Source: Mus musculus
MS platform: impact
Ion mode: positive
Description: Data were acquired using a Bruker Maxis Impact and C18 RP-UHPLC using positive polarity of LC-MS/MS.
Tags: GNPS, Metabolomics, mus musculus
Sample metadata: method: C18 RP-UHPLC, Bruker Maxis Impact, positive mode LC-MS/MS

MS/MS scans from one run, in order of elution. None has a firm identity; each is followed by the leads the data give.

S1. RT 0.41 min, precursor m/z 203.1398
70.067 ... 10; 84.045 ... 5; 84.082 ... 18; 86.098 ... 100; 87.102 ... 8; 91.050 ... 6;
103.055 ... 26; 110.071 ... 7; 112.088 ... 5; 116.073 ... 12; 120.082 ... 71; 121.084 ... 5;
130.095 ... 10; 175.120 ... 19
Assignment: Ion C9H19N2O3+, likely [M+H]+ of C9H18N2O3; structure open. Likely class: Carboxylic acids and derivatives. This scan alone may not settle the call.
Peak assignments: 103.055 C8H7+ (CH12N2O3 lost); 91.050 C2H7N2O2+ (C7H12O lost); 84.082 C5H10N+ (C4H9NO3 lost); 84.045 C4H6NO+ (C5H13NO2 lost)
Chance of each structure for C9H18N2O3 [M+H]+: Ala-Ile, CCC(C)C(NC(=O)C(C)N)C(=O)O, p=12%; Ala-Leu, CC(C)CC(NC(=O)C(C)N)C(=O)O, p=4%; none of these, p=84%

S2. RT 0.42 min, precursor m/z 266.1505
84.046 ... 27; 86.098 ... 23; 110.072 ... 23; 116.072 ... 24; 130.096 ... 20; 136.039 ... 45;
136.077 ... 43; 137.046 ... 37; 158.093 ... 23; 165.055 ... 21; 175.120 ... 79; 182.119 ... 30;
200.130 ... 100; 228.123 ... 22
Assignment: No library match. No formula scored well. Fragments with one fitting formula: 158.093 C6H12N3O2+, 110.072 C5H8N3+, 86.098 C5H12N+.

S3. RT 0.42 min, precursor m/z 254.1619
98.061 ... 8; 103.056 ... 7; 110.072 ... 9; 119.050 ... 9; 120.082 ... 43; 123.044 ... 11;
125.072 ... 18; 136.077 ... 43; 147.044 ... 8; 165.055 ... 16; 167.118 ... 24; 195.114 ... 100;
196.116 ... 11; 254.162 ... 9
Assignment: [M+H]+ of C11H19N5O2; a weak lead is Verpacamide A, NC(N)=NCCCC1NC(=O)C2CCCN2C1=O or something close to it.
Peak assignments: 254.162 C11H20N5O2+ precursor; 195.114 C10H15N2O2+ (CH5N3 lost); 167.118 C7H13N5+•; 165.055 C7H7N3O2+•; 125.072 C6H9N2O+ (C5H11N3O lost); 123.044 C7H7O2+ (C4H13N5 lost); 119.050 C8H7O+ (C3H13N5O lost); 110.072 C5H8N3+ (C6H12N2O2 lost); 98.061 C5H8NO+ (C6H12N4O lost)
Chance of each structure for C11H19N5O2 [M+H]+: Verpacamide A, NC(N)=NCCCC1NC(=O)C2CCCN2C1=O, p=69%; none of these, p=31%

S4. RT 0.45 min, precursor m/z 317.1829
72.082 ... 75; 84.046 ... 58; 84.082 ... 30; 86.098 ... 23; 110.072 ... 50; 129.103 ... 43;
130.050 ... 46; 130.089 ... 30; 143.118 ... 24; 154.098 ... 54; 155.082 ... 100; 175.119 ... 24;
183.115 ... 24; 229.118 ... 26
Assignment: [M+H]+ of C13H24N4O5; a weak lead is Gln-Ala-Val, CC(NC(=O)C(N)CCC(N)=O)C(=O)NC(C(=O)O)C(C)C or something close to it.
Peak assignments: 175.119 C6H15N4O2+ (C7H10O3 lost); 155.082 C7H11N2O2+ (C6H14N2O3 lost); 154.098 C7H12N3O+ (C6H13NO4 lost); 143.118 C7H15N2O+ (C6H10N2O4 lost); 130.050 C5H8NO3+ (C8H17N3O2 lost); 110.072 C5H8N3+; 84.082 C5H10N+
Chance of each structure for C13H24N4O5 [M+H]+: Gln-Ala-Val, CC(NC(=O)C(N)CCC(N)=O)C(=O)NC(C(=O)O)C(C)C, p=55%; none of these, p=45%

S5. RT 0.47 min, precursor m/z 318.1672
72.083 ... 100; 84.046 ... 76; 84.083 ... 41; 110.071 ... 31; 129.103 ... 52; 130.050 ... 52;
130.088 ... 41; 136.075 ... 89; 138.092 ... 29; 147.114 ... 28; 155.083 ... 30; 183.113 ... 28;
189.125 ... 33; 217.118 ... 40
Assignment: Ion C13H24N3O6+, likely [M+H]+ of C13H23N3O6; structure open.
Peak assignments: 217.118 C9H17N2O4+ (C4H7NO2 lost); 183.113 C9H15N2O2+ (C4H9NO4 lost); 155.083 C7H11N2O2+ (C6H13NO4 lost); 147.114 C6H15N2O2+ (C7H9NO4 lost); 138.092 C8H12NO+ (C5H12N2O5 lost); 130.088 C6H12NO2+ (C7H12N2O4 lost); 130.050 C5H8NO3+ (C8H16N2O3 lost); 110.071 C5H8N3+; 84.046 C4H6NO+

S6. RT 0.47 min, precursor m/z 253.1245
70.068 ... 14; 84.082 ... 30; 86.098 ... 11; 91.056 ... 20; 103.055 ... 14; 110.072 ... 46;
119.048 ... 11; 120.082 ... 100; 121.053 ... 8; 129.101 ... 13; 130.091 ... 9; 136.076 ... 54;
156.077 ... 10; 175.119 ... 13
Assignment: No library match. No formula scored well. Fragments with one fitting formula: 103.055 C8H7+, 84.082 C5H10N+.

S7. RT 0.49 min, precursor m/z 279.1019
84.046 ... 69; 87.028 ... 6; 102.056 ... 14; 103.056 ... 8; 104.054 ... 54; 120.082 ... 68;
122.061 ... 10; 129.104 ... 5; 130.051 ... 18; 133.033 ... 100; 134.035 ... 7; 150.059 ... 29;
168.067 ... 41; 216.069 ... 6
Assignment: [M+H]+ of C10H18N2O5S, probably gamma-Glutamylmethionine, CSCCC(NC(=O)CCC(N)C(=O)O)C(=O)O.
Peak assignments: 216.069 C9H14NO3S+ (CH5NO2 lost); 168.067 C8H10NO3+ (C2H9NO2S lost); 150.059 C5H12NO2S+ (C5H7NO3 lost); 133.033 C5H9O2S+ (C5H10N2O3 lost); 130.051 C5H8NO3+ (C5H11NO2S lost); 122.061 C7H8NO+ (C3H11NO4S lost); 104.054 C4H10NS+ (C6H9NO5 lost); 102.056 C4H8NO2+ (C6H11NO3S lost); 84.046 C4H6NO+ (C6H13NO4S lost)
Chance of each structure for C10H18N2O5S [M+H]+: gamma-Glutamylmethionine, CSCCC(NC(=O)CCC(N)C(=O)O)C(=O)O, p=78%; none of these, p=22%

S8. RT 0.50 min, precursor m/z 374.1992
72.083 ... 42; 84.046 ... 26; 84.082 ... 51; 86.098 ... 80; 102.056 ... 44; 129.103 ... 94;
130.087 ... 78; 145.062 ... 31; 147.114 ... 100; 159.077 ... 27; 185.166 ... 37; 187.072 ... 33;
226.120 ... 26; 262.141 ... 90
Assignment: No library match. No formula scored well. Fragments with one fitting formula: 159.077 C6H11N2O3+, 147.114 C6H15N2O2+, 145.062 C5H9N2O3+, 130.087 C6H12NO2+, 102.056 C4H8NO2+, 86.098 C5H12N+.
